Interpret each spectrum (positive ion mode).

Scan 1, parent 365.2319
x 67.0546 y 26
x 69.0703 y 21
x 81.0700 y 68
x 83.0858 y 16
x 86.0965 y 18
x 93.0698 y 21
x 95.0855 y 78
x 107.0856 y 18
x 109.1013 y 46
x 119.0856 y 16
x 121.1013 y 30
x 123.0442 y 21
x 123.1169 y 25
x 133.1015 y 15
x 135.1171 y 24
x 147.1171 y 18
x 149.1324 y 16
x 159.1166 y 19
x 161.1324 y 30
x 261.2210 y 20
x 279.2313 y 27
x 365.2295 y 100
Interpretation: Neutral losses: C3H2O3 to 279.2313. Low-mass fragments fit 147.1171 C11H15+, 135.1171 C10H15+, 133.1015 C10H13+, 86.0965 C5H12N+, 83.0858 C6H11+, 69.0703 C5H9+, 67.0546 C5H7+. Commonly read as 86.0965 (leucine or isoleucine immonium), though other structures fit. Elutes at 5.2 min.

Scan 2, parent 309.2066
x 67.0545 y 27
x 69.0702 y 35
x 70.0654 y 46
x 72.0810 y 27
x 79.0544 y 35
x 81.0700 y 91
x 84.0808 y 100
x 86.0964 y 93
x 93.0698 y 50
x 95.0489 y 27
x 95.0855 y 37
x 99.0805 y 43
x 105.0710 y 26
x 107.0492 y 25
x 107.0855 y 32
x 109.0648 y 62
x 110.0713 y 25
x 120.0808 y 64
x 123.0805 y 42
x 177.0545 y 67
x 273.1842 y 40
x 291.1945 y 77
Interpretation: Neutral losses: H2O to 291.1945, 2 H2O to 273.1842. Low-mass fragments fit 86.0964 C5H12N+, 84.0808 C5H10N+, 72.0810 C4H10N+, 70.0654 C4H8N+, 69.0702 C5H9+, 67.0545 C5H7+. Commonly read as 86.0964 (leucine or isoleucine immonium), 84.0808 (lysine or pipecolate immonium), 70.0654 (proline immonium), though other structures fit. Candidate ion formulas, none certain: C19H25N4+ (83% of fragment height). Elutes at 2.6 min.

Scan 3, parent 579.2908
x 57.0704 y 10 id C4H9+
x 67.0546 y 24 id C5H7+
x 69.0701 y 15 id C5H9+
x 71.0495 y 12 id C4H7O+
x 81.0700 y 43 id C6H9+
x 83.0856 y 14 id C6H11+
x 93.0709 y 13 id C7H9+
x 95.0855 y 38 id C7H11+
x 98.9842 y 32 id H4O4P+
x 107.0858 y 11 id C8H11+
x 109.1014 y 22 id C8H13+
x 121.1013 y 13 id C9H13+
x 123.1172 y 10 id C9H15+
x 135.1170 y 12 id C10H15+
x 145.0861 y 100 id C7H13O3+
x 155.0105 y 94 id C3H8O5P+
x 242.2849 y 11
x 263.2365 y 15 id C18H31O+
x 337.2734 y 46 id C21H37O3+
x 338.2763 y 11
x 339.2889 y 54 id C21H39O3+
x 545.3244 y 11
Interpretation: Tentative composition C27H48O11P+. Likely class: Glycerophospholipids. Confidence 0.81. Elutes at 5.2 min.

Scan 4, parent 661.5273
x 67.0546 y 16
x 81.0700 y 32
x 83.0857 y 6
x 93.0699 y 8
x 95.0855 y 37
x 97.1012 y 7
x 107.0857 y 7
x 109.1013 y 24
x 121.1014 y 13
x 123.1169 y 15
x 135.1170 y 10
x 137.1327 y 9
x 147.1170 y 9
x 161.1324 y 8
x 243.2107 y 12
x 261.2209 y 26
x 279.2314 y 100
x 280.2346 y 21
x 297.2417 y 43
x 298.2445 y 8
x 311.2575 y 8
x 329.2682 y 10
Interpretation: Low-mass fragments fit 147.1170 C11H15+, 137.1327 C10H17+, 121.1014 C9H13+, 107.0857 C8H11+, 97.1012 C7H13+, 83.0857 C6H11+, 81.0700 C6H9+, 67.0546 C5H7+. Candidate ion formulas, none certain: C37H73O9+ (91% of fragment height); C36H74N2O6P+ (95% of fragment height). Elutes at 5.3 min.

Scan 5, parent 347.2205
x 67.0546 y 53 id C5H7+
x 69.0702 y 27 id C5H9+
x 81.0700 y 100 id C6H9+
x 83.0857 y 20 id C6H11+
x 93.0699 y 20 id C7H9+
x 95.0855 y 85 id C7H11+
x 97.1012 y 16 id C7H13+
x 107.0856 y 17 id C8H11+
x 109.1013 y 66 id C8H13+
x 110.1047 y 13
x 119.0858 y 16 id C9H11+
x 121.1014 y 35 id C9H13+
x 123.1170 y 35 id C9H15+
x 133.1015 y 16 id C10H13+
x 135.1170 y 22 id C10H15+
x 147.1170 y 20 id C11H15+
x 161.1325 y 20 id C12H17+
x 173.1197 y 23
x 261.2206 y 22
x 279.2314 y 45
x 280.2344 y 22
x 347.2189 y 38 id C19H32NaO4+ (precursor)
Interpretation: C19H32NaO4+; most likely C19H32O4 as [M+Na]+. No structure assigned. Confidence 0.79. Elutes at 5.2 min.

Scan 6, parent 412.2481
x 57.0703 y 8 id C4H9+
x 62.0604 y 20 id C2H8NO+
x 69.0707 y 4
x 71.0864 y 6 id C5H11+
x 81.0707 y 6 id C6H9+
x 83.0857 y 8 id C6H11+
x 95.0854 y 12 id C7H11+
x 97.1021 y 7 id C7H13+
x 105.0711 y 4
x 107.0866 y 4 id C8H11+
x 109.1013 y 9 id C8H13+
x 119.0869 y 4 id C9H11+
x 123.1181 y 5 id C9H15+
x 133.1030 y 5
x 145.1028 y 4
x 155.0104 y 8 id C3H8O5P+
x 159.1189 y 5
x 240.2322 y 7 id C15H30NO+
x 271.2262 y 100 id C16H31O3+
x 272.2295 y 24
x 351.1985 y 4
x 395.2949 y 9
Interpretation: Probably LPE 13:0, C18H38NO7P, as [M+H]+. A better scan would help confirm this. Confidence 0.78. Elutes at 4.6 min.

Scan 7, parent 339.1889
x 56.0503 y 14 id C3H6N+
x 70.0654 y 65 id C4H8N+
x 72.0811 y 37 id C4H10N+
x 74.0604 y 17 id C3H8NO+
x 84.0453 y 25 id C4H6NO+
x 84.0809 y 70 id C5H10N+
x 86.0965 y 68 id C5H12N+
x 88.0401 y 10 id C3H6NO2+
x 102.0559 y 12 id C4H8NO2+
x 110.0725 y 15
x 113.0723 y 13 id C5H9N2O+
x 116.0710 y 18 id C5H10NO2+
x 120.0809 y 100 id C8H10N+
x 129.1024 y 31 id C6H13N2O+
x 130.0863 y 27 id C6H12NO2+
x 136.0760 y 35 id C8H10NO+
x 147.1145 y 15 id C6H15N2O2+
x 164.0726 y 11
x 166.0881 y 10
x 191.1180 y 28 id C11H15N2O+
x 221.1315 y 12
x 230.1354 y 12
Interpretation: Tentative composition C17H27N2O5+. Confidence 0.53. Elutes at 1.4 min.

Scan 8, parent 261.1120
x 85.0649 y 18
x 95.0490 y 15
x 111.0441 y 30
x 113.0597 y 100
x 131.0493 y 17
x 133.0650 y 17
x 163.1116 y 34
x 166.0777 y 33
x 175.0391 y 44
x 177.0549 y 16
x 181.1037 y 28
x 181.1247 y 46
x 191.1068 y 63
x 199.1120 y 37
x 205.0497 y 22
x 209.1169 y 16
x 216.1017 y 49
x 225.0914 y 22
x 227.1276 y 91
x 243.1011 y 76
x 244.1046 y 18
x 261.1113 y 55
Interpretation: Neutral losses: H2O to 243.1011, 2 H2O to 225.0914, C4H8 to 205.0497. Elutes at 3.1 min.

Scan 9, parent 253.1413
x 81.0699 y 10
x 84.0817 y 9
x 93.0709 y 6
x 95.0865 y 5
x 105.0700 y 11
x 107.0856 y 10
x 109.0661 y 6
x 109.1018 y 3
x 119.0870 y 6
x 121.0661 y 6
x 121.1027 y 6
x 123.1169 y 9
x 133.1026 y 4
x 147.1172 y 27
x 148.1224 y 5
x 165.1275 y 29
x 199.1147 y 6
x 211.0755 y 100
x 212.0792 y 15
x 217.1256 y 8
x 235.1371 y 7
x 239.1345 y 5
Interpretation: Tentative composition C14H21O4+. Another ion of the same compound would help confirm this. Elutes at 3.4 min.

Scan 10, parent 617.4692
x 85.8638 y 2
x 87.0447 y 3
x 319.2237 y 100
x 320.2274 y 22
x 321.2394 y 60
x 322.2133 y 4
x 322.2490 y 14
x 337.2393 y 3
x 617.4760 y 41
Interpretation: C36H66NaO6+; most likely C36H66O6 as [M+Na]+. No structure assigned. Confidence 0.77. Elutes at 5.9 min.

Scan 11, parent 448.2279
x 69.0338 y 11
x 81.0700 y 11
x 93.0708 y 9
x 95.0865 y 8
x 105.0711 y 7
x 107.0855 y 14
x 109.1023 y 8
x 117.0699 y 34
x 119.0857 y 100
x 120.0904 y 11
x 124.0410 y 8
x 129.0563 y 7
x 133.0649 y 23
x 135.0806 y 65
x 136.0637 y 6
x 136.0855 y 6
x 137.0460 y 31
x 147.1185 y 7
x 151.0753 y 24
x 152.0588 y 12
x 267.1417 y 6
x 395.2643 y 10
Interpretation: Low-mass fragments fit 109.1023 C8H13+, 95.0865 C7H11+, 93.0708 C7H9+. Candidate ion formulas, none certain: C19H34N3O9+ (96% of fragment height). Elutes at 4.1 min.

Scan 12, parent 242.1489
x 69.0702 y 10 id C5H9+
x 70.0654 y 28 id C4H8N+
x 72.0811 y 31 id C4H10N+
x 83.0604 y 10 id C4H7N2+
x 84.0445 y 24 id C4H6NO+
x 84.0809 y 41 id C5H10N+
x 86.0965 y 100 id C5H12N+
x 98.0974 y 8 id C6H12N+
x 107.0503 y 6 id C7H7O+
x 110.0714 y 19 id C5H8N3+
x 112.0507 y 12 id C4H6N3O+
x 114.0664 y 40 id C4H8N3O+
x 123.0442 y 10 id C7H7O2+
x 129.1025 y 26 id C6H13N2O+
x 130.0867 y 10 id C6H12NO2+
x 132.1021 y 22 id C6H14NO2+
x 133.0656 y 9 id C9H9O+
x 165.0933 y 8
x 197.1290 y 28 id C10H17N2O2+ (loss of CH3NO)
x 225.1632 y 8
x 226.0742 y 7
x 242.1507 y 16 id C11H20N3O3+ (precursor)
Interpretation: Tentative composition C11H20N3O3+. Confidence 0.80. Elutes at 0.9 min.

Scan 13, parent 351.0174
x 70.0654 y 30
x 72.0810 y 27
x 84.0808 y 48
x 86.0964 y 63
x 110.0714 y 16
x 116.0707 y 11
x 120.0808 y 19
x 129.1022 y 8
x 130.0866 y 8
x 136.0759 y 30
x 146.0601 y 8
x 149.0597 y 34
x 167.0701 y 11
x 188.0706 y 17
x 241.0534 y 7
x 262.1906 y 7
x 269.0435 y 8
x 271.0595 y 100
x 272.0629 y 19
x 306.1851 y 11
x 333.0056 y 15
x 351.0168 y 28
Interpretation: Neutral losses: H2O to 333.0056, SO3 to 271.0595. Low-mass fragments fit 116.0707 C5H10NO2+, 86.0964 C5H12N+, 84.0808 C5H10N+, 72.0810 C4H10N+, 70.0654 C4H8N+. Commonly read as 86.0964 (leucine or isoleucine immonium), 84.0808 (lysine or pipecolate immonium), 70.0654 (proline immonium), though other structures fit. Elutes at 2.3 min.

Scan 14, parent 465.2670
x 70.0654 y 33 id C4H8N+
x 72.0810 y 46 id C4H10N+
x 74.0603 y 8 id C3H8NO+
x 84.0445 y 12 id C4H6NO+
x 84.0808 y 21 id C5H10N+
x 86.0965 y 100 id C5H12N+
x 87.0996 y 6
x 102.0551 y 10 id C4H8NO2+
x 104.0529 y 7
x 110.0712 y 10 id C5H8N3+
x 116.0706 y 14 id C5H10NO2+
x 120.0808 y 57 id C8H10N+
x 128.1071 y 5 id C7H14NO+
x 129.1024 y 11 id C6H13N2O+
x 130.0864 y 6 id C6H12NO2+
x 136.0759 y 16 id C8H10NO+
x 143.1180 y 9 id C7H15N2O+
x 185.1651 y 14 id C10H21N2O+
x 201.1240 y 5 id C9H17N2O3+
x 213.1596 y 7 id C11H21N2O2+
x 235.1111 y 6 id C17H15O+
x 253.1221 y 11 id C17H17O2+
Interpretation: Tentative composition C23H37N4O6+. Confidence 0.71. Elutes at 2.5 min.

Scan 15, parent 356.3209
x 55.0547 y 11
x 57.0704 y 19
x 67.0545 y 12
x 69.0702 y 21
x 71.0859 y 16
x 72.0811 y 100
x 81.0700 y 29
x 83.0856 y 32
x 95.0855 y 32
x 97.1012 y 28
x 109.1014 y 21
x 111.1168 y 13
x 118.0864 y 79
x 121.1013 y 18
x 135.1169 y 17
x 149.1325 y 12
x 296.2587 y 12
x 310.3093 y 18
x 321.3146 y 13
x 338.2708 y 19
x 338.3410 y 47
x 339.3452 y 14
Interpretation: Low-mass fragments fit 118.0864 C5H12NO2+, 111.1168 C8H15+, 109.1014 C8H13+, 97.1012 C7H13+, 83.0856 C6H11+, 72.0811 C4H10N+, 71.0859 C5H11+, 69.0702 C5H9+, 67.0545 C5H7+, 57.0704 C4H9+, 55.0547 C4H7+. Elutes at 5.7 min.

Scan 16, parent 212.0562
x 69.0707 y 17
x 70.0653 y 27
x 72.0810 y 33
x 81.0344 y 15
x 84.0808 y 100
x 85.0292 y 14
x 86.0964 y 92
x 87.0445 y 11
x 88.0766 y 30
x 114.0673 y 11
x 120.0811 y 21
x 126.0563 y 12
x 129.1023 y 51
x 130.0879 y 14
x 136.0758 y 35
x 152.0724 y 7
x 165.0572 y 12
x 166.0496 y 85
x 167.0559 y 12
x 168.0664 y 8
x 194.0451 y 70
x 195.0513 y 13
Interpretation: C9H10NO5+; most likely C9H9NO5 as [M+H]+. No structure assigned. Elutes at 1.3 min.

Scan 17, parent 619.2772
x 56.0503 y 9 id C3H6N+
x 70.0654 y 55 id C4H8N+
x 72.0811 y 33 id C4H10N+
x 84.0451 y 9 id C4H6NO+
x 84.0808 y 18 id C5H10N+
x 86.0965 y 100 id C5H12N+
x 104.0540 y 10
x 110.0714 y 13 id C5H8N3+
x 116.0709 y 12 id C5H10NO2+
x 120.0809 y 29 id C8H10N+
x 122.0600 y 20 id C7H8NO+
x 129.1025 y 12 id C6H13N2O+
x 136.0760 y 15 id C8H10NO+
x 140.0708 y 81 id C7H10NO2+
x 148.0758 y 80 id C9H10NO+
x 149.0796 y 13
x 201.1273 y 9 id C14H17O+
x 229.1373 y 10
x 287.1384 y 65 id C16H19N2O3+
x 288.1420 y 17
x 289.1541 y 56 id C16H21N2O3+
x 290.1620 y 9 id C13H24NO6+
Interpretation: C33H39N4O8+; most likely C33H38N4O8 as [M+H]+. No structure assigned. Likely class: Tetrapyrroles and derivatives. Confidence 0.88. Elutes at 3.1 min.
Structure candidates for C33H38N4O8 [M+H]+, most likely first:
  C=CC1=C(C)C(Cc2[nH]c(C3c4[nH]c(CC5NC(=O)C(C)=C5CCO)c(C)c4C(=O)C3C(=O)O)c(CCC(=O)O)c2C)NC1=O (in silico), p=0.19
  something else, p=0.81

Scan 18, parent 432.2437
x 67.0545 y 9 id C5H7+
x 69.0707 y 5 id C5H9+
x 70.0660 y 5 id C4H8N+
x 74.0721 y 8
x 81.0701 y 14 id C6H9+
x 84.0815 y 6 id C5H10N+
x 86.0972 y 7 id C5H12N+
x 93.0707 y 8 id C7H9+
x 95.0865 y 10 id C7H11+
x 100.0216 y 18 id C4H6NS+
x 107.0856 y 9 id C8H11+
x 109.1026 y 7 id C8H13+
x 119.0856 y 16 id C9H11+
x 133.1031 y 6 id C7H17S+
x 135.0822 y 6 id C9H11O+
x 146.0272 y 100 id C5H8NO2S+
x 147.0324 y 6
x 228.1053 y 21 id C11H18NO2S+
x 293.1426 y 8 id C13H25O5S+
x 293.2108 y 23 id C18H29O3+
x 414.2295 y 13 id C21H36NO5S+ (loss of H2O)
x 432.2477 y 9
Interpretation: C21H38NO6S+; most likely C21H37NO6S as [M+H]+. No structure assigned. A better scan would help confirm this. Confidence 0.72. Elutes at 3.8 min.

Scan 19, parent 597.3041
x 55.0548 y 7 id C4H7+
x 67.0546 y 21 id C5H7+
x 69.0702 y 14 id C5H9+
x 79.0544 y 7 id C6H7+
x 81.0700 y 32 id C6H9+
x 83.0856 y 11 id C6H11+
x 93.0699 y 11 id C7H9+
x 95.0855 y 30 id C7H11+
x 97.1014 y 6 id C7H13+
x 98.9842 y 20 id H4O4P+
x 107.0855 y 11 id C8H11+
x 109.1012 y 15 id C8H13+
x 121.1014 y 11 id C9H13+
x 123.1169 y 8 id C9H15+
x 133.1014 y 7 id C10H13+
x 135.1170 y 6 id C10H15+
x 145.0862 y 10 id C7H13O3+
x 155.0105 y 39 id C3H8O5P+
x 263.2368 y 9 id C18H31O+
x 337.2734 y 100 id C21H37O3+
x 338.2771 y 26
x 339.2867 y 6 id C21H39O3+
Interpretation: Tentatively the lipid LPI 18:2 (C27H49O12P, [M+H]+). Confidence 0.59. Elutes at 5.2 min.

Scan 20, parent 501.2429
x 69.0701 y 25 id C5H9+
x 70.0654 y 33 id C4H8N+
x 81.0707 y 21 id C6H9+
x 84.0816 y 31 id C5H10N+
x 86.0965 y 56 id C5H12N+
x 95.0854 y 25 id C7H11+
x 97.0284 y 100 id C5H5O2+
x 98.9842 y 65
x 107.0865 y 18 id C8H11+
x 109.1012 y 24 id C8H13+
x 110.0713 y 27 id C5H8N3+
x 115.0392 y 66 id C5H7O3+
x 119.0859 y 23 id C9H11+
x 121.1013 y 23 id C9H13+
x 133.0497 y 53
x 133.1031 y 25
x 135.1184 y 21 id C10H15+
x 145.1030 y 20
x 147.1187 y 19
x 156.0789 y 21
x 159.1191 y 21
x 447.3549 y 20
Interpretation: Tentative composition C24H33N6O6+. This spectrum alone may not be enough to confirm it. Confidence 0.54. Elutes at 3.6 min.

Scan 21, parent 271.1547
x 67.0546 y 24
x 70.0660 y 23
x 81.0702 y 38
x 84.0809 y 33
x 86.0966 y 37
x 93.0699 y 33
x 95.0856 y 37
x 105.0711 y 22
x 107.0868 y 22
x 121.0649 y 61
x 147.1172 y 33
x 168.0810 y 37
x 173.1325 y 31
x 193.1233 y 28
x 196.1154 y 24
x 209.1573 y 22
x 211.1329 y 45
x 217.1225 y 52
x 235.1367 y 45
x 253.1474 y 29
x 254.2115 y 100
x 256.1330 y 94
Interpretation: Neutral losses: 3 H2O to 217.1225, C2H4O2 to 211.1329. Low-mass fragments fit 147.1172 C11H15+, 107.0868 C8H11+, 86.0966 C5H12N+, 84.0809 C5H10N+, 81.0702 C6H9+, 70.0660 C4H8N+, 67.0546 C5H7+. Commonly read as 86.0966 (leucine or isoleucine immonium), 84.0809 (lysine or pipecolate immonium), 70.0660 (proline immonium), though other structures fit. Elutes at 2.8 min.

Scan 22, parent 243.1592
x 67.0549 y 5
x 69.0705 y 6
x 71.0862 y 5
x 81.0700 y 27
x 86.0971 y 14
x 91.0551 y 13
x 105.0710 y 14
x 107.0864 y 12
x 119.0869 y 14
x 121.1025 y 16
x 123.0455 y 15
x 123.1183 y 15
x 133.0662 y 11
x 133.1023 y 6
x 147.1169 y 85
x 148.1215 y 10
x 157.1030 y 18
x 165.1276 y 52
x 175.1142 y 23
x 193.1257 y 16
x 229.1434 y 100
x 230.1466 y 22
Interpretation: Low-mass fragments fit 123.1183 C9H15+, 121.1025 C9H13+, 107.0864 C8H11+, 86.0971 C5H12N+, 81.0700 C6H9+, 69.0705 C5H9+. Elutes at 4.5 min.

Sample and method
Source: Mus musculus
Instrument: Q-Exactive
Study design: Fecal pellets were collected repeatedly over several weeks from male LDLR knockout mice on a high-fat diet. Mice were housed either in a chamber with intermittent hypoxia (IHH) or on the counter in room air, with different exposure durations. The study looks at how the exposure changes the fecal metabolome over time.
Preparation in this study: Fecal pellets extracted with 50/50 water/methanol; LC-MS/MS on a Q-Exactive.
Cage: 11
Extract: 50/50 water/methanol
Setting: On counter
Genotype: LDLR knockout
Material: feces
Time: collection 1
Latitude and longitude as deposited: 32.84 N, 117.26 W
Medium: high-fat diet
Dose: 4 weeks
Treatment: room air control
Dataset: Mouse Fecal Metabolites
Tags: Mouse, Fecal, Feces
